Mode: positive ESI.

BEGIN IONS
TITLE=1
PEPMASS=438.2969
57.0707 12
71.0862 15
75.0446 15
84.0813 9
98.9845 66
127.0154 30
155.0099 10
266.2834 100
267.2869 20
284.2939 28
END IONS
Fragments with one fitting formula: 84.0813 C5H10N+, 75.0446 C3H7O2+, 71.0862 C5H11+. Eluted at 13.7 min.

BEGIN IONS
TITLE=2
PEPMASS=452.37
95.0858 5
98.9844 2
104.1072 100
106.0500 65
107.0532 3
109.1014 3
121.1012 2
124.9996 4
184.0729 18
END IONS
Fragments with one fitting formula: 106.0500 C3H8NO3+, 104.1072 C5H14NO+. Eluted at 13.9 min.

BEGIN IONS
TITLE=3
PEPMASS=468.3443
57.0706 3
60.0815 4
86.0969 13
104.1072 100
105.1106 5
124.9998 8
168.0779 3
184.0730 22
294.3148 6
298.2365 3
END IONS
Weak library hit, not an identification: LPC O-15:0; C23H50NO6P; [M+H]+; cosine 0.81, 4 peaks. Fragments with one fitting formula: 104.1072 C5H14NO+, 86.0969 C5H12N+. Eluted at 13.7 min.

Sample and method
Organism or sample type: Nostoc punctiforme
Acquired on: Q Exactive
Preparation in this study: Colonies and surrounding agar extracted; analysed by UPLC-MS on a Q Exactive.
Medium: BG11 agar (with nitrogen)
Genotype: wild type
Strain: ATCC 29133 (PCC 73102)
Extract: colony and surrounding agar
Data set: Nostoc punctiforme ATCC 29133
